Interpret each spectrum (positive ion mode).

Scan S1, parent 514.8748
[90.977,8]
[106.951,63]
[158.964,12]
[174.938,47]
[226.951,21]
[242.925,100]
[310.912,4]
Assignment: Reads as inorganic or metal-containing ion. (p = 0.80). Observed at 1.8 min.

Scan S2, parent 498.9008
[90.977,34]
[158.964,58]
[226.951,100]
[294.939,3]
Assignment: Reads as salt cluster ion (C7H3O10F6Na6+). (p = 0.96). Observed at 1.8 min.

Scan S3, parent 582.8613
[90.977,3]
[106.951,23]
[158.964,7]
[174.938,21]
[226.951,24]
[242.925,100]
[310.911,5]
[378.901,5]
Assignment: Reads as inorganic or metal-containing ion. (p = 0.80). Observed at 1.8 min.

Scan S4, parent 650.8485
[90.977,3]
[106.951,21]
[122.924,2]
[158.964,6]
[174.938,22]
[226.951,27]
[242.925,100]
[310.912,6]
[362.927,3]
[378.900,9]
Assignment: Reads as inorganic or metal-containing ion. (p = 0.80). Observed at 1.8 min.

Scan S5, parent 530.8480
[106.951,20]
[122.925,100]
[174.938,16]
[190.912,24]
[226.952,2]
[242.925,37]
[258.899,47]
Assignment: Reads as inorganic or metal-containing ion. (p = 0.80). Observed at 1.8 min.

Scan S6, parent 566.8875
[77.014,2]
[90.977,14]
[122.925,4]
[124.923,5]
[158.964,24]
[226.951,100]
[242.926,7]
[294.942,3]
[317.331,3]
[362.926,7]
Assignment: Reads as inorganic or metal-containing ion. (p = 0.80). Observed at 1.8 min.

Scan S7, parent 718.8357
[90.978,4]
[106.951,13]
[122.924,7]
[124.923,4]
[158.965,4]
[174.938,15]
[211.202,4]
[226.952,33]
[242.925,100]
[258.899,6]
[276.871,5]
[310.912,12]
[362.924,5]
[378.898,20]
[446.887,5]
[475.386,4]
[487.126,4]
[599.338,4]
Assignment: Reads as salt cluster ion (C10H10O20Na10K+). (p = 0.83). Observed at 1.8 min.

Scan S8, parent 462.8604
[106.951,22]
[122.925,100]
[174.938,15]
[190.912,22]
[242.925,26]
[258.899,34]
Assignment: Reads as inorganic or metal-containing ion. (p = 0.80). Observed at 1.8 min.

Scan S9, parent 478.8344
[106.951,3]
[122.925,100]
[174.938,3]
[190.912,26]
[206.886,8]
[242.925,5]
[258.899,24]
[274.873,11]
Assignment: Reads as inorganic or metal-containing ion. (p = 0.80). Observed at 1.8 min.

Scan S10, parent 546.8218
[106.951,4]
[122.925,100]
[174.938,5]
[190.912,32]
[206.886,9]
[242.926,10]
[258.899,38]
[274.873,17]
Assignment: Reads as inorganic or metal-containing ion. (p = 0.80). Observed at 1.8 min.

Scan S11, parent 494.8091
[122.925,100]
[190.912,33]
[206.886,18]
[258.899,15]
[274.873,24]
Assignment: Reads as inorganic or metal-containing ion. (p = 0.80). Observed at 1.8 min.

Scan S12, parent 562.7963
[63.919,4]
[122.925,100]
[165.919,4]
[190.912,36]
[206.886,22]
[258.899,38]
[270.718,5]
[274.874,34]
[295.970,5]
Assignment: Reads as inorganic or metal-containing ion. (p = 0.80). Observed at 1.8 min.

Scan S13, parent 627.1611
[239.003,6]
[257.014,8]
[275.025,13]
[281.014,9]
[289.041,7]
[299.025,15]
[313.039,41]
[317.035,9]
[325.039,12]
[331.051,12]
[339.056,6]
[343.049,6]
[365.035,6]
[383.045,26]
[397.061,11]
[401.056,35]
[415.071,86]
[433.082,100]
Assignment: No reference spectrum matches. Tentative formulas, best first: C24H35O17S+, score 0.31. Observed at 1.9 min.

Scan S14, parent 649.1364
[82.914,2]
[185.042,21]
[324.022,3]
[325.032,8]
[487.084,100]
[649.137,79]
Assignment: [M+Na]+ of C27H30O17; a weak lead is q-Gal-glu, O=c1c(OC2OC(CO)C(O)C(O)C2O)c(-c2ccc(O)c(O)c2)oc2cc(OC3OC(CO)C(O)C(O)C3O)cc(O)c12 or something close to it. Likely class: Flavonoids. (p = 0.52). Observed at 3.5 min.
Annotated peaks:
m/z 649.137 C27H30NaO17+ precursor
m/z 487.084 C21H20NaO12+
m/z 325.032 C15H10NaO7+
m/z 185.042 C6H10NaO5+

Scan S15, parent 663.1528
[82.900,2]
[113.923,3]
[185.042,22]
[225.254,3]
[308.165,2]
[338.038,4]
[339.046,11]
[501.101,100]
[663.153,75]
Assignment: Ion C28H32NaO17+, likely [M+Na]+ of C28H32O17; structure open. Likely class: Flavonoids. (p = 0.99). Observed at 3.7 min.
Possible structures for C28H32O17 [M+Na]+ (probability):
Isorhamnetin-3,7-di-O-glucoside, COc1cc(-c2oc3cc(OC4OC(CO)C(O)C(O)C4O)cc(O)c3c(=O)c2OC2OC(CO)C(O)C(O)C2O)ccc1O: 0.18
COc1cc(-c2oc3cc(O)cc(O)c3c(=O)c2OC2OC(CO)C(O)C(O)C2O)ccc1OC1OC(CO)C(O)C(O)C1O: 0.10
not listed: 0.72
Annotated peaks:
m/z 663.153 C28H32NaO17+ precursor
m/z 501.101 C22H22NaO12+
m/z 185.042 C6H10NaO5+

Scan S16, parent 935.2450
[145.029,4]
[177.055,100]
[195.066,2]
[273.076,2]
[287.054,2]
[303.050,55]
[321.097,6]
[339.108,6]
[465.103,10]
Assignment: [M+H]+ of C42H46O24; a weak lead is COc1cc(C=CC(=O)OCC2OC(OC3C(Oc4c(-c5ccc(O)c(O)c5)oc5cc(OC6OC(CO)C(O)C(O)C6O)cc(O)c5c4=O)OCC(O)C3O)C(O)C(O)C2O)ccc1O or something close to it. (p = 0.52). Observed at 3.9 min.
Possible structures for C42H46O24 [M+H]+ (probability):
COc1cc(C=CC(=O)OCC2OC(OC3C(Oc4c(-c5ccc(O)c(O)c5)oc5cc(OC6OC(CO)C(O)C(O)C6O)cc(O)c5c4=O)OCC(O)C3O)C(O)C(O)C2O)ccc1O: 0.10
COc1cc(C=CC(=O)OCC2OC(Oc3c(-c4ccc(O)c(O)c4)oc4cc(OC5OC(CO)C(O)C(O)C5O)cc(O)c4c3=O)C(OC3OCC(O)C(O)C3O)C(O)C2O)ccc1O (in silico): 0.03
not listed: 0.87
Annotated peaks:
m/z 465.103 C21H21O12+
m/z 339.108 C16H19O8+
m/z 321.097 C16H17O7+
m/z 303.050 C15H11O7+
m/z 177.055 C10H9O3+
m/z 145.029 C9H5O2+

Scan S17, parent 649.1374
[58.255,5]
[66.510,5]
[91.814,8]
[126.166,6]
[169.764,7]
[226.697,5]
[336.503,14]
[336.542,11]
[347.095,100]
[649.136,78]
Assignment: [M+Na]+ of C27H30O17; a weak lead is myricetin-3-rutinoside, CC1OC(OCC2OC(Oc3c(-c4cc(O)c(O)c(O)c4)oc4cc(O)cc(O)c4c3=O)C(O)C(O)C2O)C(O)C(O)C1O or something close to it. This scan alone may not settle the call. (p = 0.59). Observed at 4.1 min.
Possible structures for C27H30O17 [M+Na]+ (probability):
myricetin-3-rutinoside, CC1OC(OCC2OC(Oc3c(-c4cc(O)c(O)c(O)c4)oc4cc(O)cc(O)c4c3=O)C(O)C(O)C2O)C(O)C(O)C1O: 0.23
CC1OC(OCC2OC(Oc3cc(O)c4c(=O)c(O)c(-c5cc(O)c(O)c(O)c5)oc4c3)C(O)C(O)C2O)C(O)C(O)C1O: 0.10
myricetin-O-hexosyl-deoxyhexoside, CC1OC(OC2C(Oc3c(-c4cc(O)c(O)c(O)c4)oc4cc(O)cc(O)c4c3=O)OC(CO)C(O)C2O)C(O)C(O)C1O: 0.07
CC1OC(Oc2c(-c3cc(O)c(O)c(O)c3)oc3cc(O)cc(O)c3c2=O)C(O)C(OC2OC(CO)C(O)C(O)C2O)C1O: 0.05
myricetin 3-O-[beta-glucosyl-(1->2)-rhamnoside], CC1OC(Oc2c(-c3cc(O)c(O)c(O)c3)oc3cc(O)cc(O)c3c2=O)C(OC2OC(CO)C(O)C(O)C2O)C(O)C1O: 0.04
not listed: 0.51
Annotated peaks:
m/z 649.136 C27H30NaO17+ precursor
m/z 347.095 C12H20NaO10+

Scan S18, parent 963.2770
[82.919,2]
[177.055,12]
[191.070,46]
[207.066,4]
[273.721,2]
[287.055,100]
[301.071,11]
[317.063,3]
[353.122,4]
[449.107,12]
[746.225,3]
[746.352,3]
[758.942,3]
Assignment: [M+H]+ of C44H50O24; a weak lead is COc1cc(C=CC(=O)OCC2OC(OC3C(Oc4c(-c5ccc(O)cc5)oc5cc(OC6OC(C)C(O)C(O)C6O)cc(O)c5c4=O)OC(CO)C(O)C3O)C(O)C(O)C2O)cc(OC)c1O or something close to it. Likely class: Flavonoids. (p = 0.51). Observed at 4.3 min.
Possible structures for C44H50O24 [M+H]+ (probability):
COc1cc(C=CC(=O)OCC2OC(OC3C(Oc4c(-c5ccc(O)cc5)oc5cc(OC6OC(C)C(O)C(O)C6O)cc(O)c5c4=O)OC(CO)C(O)C3O)C(O)C(O)C2O)cc(OC)c1O: 0.25
COc1cc(C=CC(=O)OC2C(OC3C(Oc4c(-c5ccc(O)cc5)oc5cc(OC6OC(C)C(O)C(O)C6O)cc(O)c5c4=O)OC(CO)C(O)C3O)OC(CO)C(O)C2O)cc(OC)c1O: 0.05
not listed: 0.70
Annotated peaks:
m/z 449.107 C21H21O11+
m/z 301.071 C16H13O6+
m/z 287.055 C15H11O6+
m/z 207.066 C11H11O4+
m/z 191.070 C11H11O3+
m/z 177.055 C10H9O3+

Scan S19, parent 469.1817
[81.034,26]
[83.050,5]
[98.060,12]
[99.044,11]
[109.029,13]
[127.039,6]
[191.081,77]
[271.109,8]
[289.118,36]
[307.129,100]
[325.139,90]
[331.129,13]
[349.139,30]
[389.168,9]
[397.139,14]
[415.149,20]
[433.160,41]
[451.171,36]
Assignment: Ion formula probably C21H29N2O10+. (p = 0.85). Observed at 4.4 min.
Annotated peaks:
m/z 451.171 C21H27N2O9+ (loss of H2O)
m/z 433.160 C21H25N2O8+ (loss of 2 H2O)
m/z 415.149 C21H23N2O7+ (loss of 3 H2O)
m/z 397.139 C21H21N2O6+ (loss of H8O4)
m/z 349.139 C17H21N2O6+
m/z 331.129 C17H19N2O5+
m/z 325.139 C15H21N2O6+
m/z 307.129 C15H19N2O5+
m/z 289.118 C15H17N2O4+
m/z 271.109 C15H15N2O3+
m/z 191.081 C10H11N2O2+
m/z 127.039 C6H7O3+
m/z 109.029 C6H5O2+
m/z 99.044 C5H7O2+
m/z 98.060 C5H8NO+
m/z 83.050 C5H7O+
m/z 81.034 C5H5O+

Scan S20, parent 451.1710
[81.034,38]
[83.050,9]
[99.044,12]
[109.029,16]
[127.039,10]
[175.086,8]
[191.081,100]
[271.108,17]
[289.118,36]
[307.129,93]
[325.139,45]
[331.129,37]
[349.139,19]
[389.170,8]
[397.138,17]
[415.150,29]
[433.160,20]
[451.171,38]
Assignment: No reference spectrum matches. Tentative formulas, best first: C21H27N2O9+, score 0.67; C17H33NaO10P+, score 0.12. Top candidate: [M+H]+ of C21H26N2O9. Under C21H27N2O9+: main product ions: 433.160 C21H25N2O8+, 415.150 C21H23N2O7+, 389.170 C20H25N2O6+, 349.139 C17H21N2O6+, 331.129 C17H19N2O5+, 325.139 C15H21N2O6+, 307.129 C15H19N2O5+, 289.118 C15H17N2O4+, 271.108 C15H15N2O3+, 191.081 C10H11N2O2+, 175.086 C10H11N2O+, 127.039 C6H7O3+, 109.029 C6H5O2+, 99.044 C5H7O2+, 83.050 C5H7O+, 81.034 C5H5O+. Precursor loses 2 H2O to 415.150, C6H10O5 to 289.118, C6H12O6 to 271.108. Observed at 4.5 min.

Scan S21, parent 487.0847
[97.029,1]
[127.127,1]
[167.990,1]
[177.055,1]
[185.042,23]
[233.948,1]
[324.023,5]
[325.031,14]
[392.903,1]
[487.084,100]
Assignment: [M+Na]+ of C21H20O12; a weak lead is Hyperoside, O=c1c(OC2OC(CO)C(O)C(O)C2O)c(-c2ccc(O)c(O)c2)oc2cc(O)cc(O)c12 or something close to it. Likely class: Flavonoids. (p = 0.65). Observed at 4.6 min.
Possible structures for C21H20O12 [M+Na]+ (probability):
Hyperoside, O=c1c(OC2OC(CO)C(O)C(O)C2O)c(-c2ccc(O)c(O)c2)oc2cc(O)cc(O)c12: 0.65
Isoquercitroside, O=c1c(OC2OC(C(O)CO)C(O)C2O)c(-c2ccc(O)c(O)c2)oc2cc(O)cc(O)c12: 0.08
not listed: 0.27
Annotated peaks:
m/z 487.084 C21H20NaO12+ precursor
m/z 325.031 C15H10NaO7+
m/z 185.042 C6H10NaO5+
m/z 177.055 C10H9O3+

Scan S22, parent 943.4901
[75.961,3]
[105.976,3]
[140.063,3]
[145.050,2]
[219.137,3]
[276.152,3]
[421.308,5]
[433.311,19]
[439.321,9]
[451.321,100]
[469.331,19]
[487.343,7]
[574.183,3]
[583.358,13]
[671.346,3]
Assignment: Ion C47H75O19+, likely [M+H]+ of C47H74O19; structure open. (p = 0.79). Observed at 4.7 min.
Possible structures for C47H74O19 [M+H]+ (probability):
CC1C=CC(C(C)C2C(O)CC3(C)C4CCC5C(C)(CO)C(OC6OCC(O)C(O)C6OC6OC(COC7OC(CO)C(O)C(O)C7O)C(O)C(O)C6O)CCC56CC46CCC23C)OC1=O: 0.10
CC1=CCC(C(C)C2C(O)CC3(C)C4CCC5C(C)(CO)C(OC6OCC(O)C(O)C6OC6OC(CO)C(OC7OC(CO)C(O)C(O)C7O)C(O)C6O)CCC56CC46CCC23C)OC1=O: 0.03
not listed: 0.87
Annotated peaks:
m/z 487.343 C30H47O5+
m/z 469.331 C30H45O4+
m/z 451.321 C30H43O3+
m/z 439.321 C29H43O3+
m/z 433.311 C30H41O2+

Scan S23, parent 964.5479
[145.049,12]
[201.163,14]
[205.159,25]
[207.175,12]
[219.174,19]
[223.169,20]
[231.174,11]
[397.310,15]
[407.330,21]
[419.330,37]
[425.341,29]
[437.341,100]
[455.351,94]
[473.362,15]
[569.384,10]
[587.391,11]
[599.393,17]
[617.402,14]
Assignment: Ion formula probably C47H82NO19+. (p = 0.84). Observed at 4.7 min.
Annotated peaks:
m/z 473.362 C30H49O4+
m/z 455.351 C30H47O3+
m/z 437.341 C30H45O2+
m/z 425.341 C29H45O2+
m/z 419.330 C30H43O+
m/z 397.310 C27H41O2+
m/z 231.174 C16H23O+
m/z 223.169 C14H23O2+
m/z 219.174 C15H23O+
m/z 207.175 C14H23O+
m/z 205.159 C14H21O+
m/z 201.163 C15H21+

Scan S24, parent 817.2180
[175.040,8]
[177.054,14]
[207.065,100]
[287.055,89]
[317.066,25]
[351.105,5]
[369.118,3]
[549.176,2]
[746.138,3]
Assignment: [M+H]+ of C38H40O20; a weak lead is COc1cc(C=CC(=O)OCC2OC(Oc3cc(O)c4c(=O)c(OC5OC(CO)C(O)C(O)C5O)c(-c5ccc(O)cc5)oc4c3)C(O)C(O)C2O)cc(OC)c1O or something close to it. (p = 0.53). Observed at 4.7 min.
Possible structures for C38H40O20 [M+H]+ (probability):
COc1cc(C=CC(=O)OCC2OC(Oc3cc(O)c4c(=O)c(OC5OC(CO)C(O)C(O)C5O)c(-c5ccc(O)cc5)oc4c3)C(O)C(O)C2O)cc(OC)c1O: 0.24
COc1cc(C=CC(=O)OCC2OC(Oc3ccc(-c4oc5cc(O)cc(O)c5c(=O)c4OC4OC(CO)C(O)C(O)C4O)cc3)C(O)C(O)C2O)cc(OC)c1O: 0.13
COc1cc(C=CC(=O)OC2C(COC3OC(CO)C(O)C(O)C3O)OC(Oc3cc4c(O)cc(=O)cc-4oc3-c3ccc(O)c(O)c3)C(O)C2O)cc(OC)c1O: 0.10
COc1cc(C=CC(=O)OCC2OC(Oc3c(-c4ccc(O)cc4)oc4cc(OC5OC(CO)C(O)C(O)C5O)cc(O)c4c3=O)C(O)C(O)C2O)cc(OC)c1O: 0.09
COc1cc(C=CC(=O)OC2C(Oc3c(-c4ccc(OC5OC(CO)C(O)C(O)C5O)cc4)oc4cc(O)cc(O)c4c3=O)OC(CO)C(O)C2O)cc(OC)c1O: 0.05
not listed: 0.39
Annotated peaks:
m/z 317.066 C16H13O7+
m/z 287.055 C15H11O6+
m/z 207.065 C11H11O4+
m/z 177.054 C10H9O3+
m/z 175.040 C10H7O3+

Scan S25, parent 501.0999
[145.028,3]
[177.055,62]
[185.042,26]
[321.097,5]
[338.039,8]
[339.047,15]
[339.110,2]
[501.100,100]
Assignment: [M+Na]+ of C22H22O12; probably Isorhamnetin-3-O-glucoside, COc1cc(-c2oc3cc(O)cc(O)c3c(=O)c2OC2OC(CO)C(O)C(O)C2O)ccc1O or a near isomer. Likely class: Flavonoids. (p = 0.85). Observed at 4.8 min.
Possible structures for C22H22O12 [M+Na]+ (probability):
Rhamnetin 3-galactoside, COc1cc(O)c2c(=O)c(OC3OC(CO)C(O)C(O)C3O)c(-c3ccc(O)c(O)c3)oc2c1: 0.13
Isorhamnetin-3-O-glucoside, COc1cc(-c2oc3cc(O)cc(O)c3c(=O)c2OC2OC(CO)C(O)C(O)C2O)ccc1O: 0.12
not listed: 0.75
Annotated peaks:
m/z 501.100 C22H22NaO12+ precursor
m/z 339.047 C16H12NaO7+
m/z 338.039 C16H11NaO7+•
m/z 185.042 C6H10NaO5+
m/z 177.055 C10H9O3+
m/z 145.028 C9H5O2+

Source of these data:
Organism or sample type: Anthyllis vulneraria
Instrument: Orbitrap Fusion
Study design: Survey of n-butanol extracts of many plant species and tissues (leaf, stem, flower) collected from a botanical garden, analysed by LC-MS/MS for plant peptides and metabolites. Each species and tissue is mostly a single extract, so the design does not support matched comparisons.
Sample metadata: setting: botanical garden, adult live plants
Project: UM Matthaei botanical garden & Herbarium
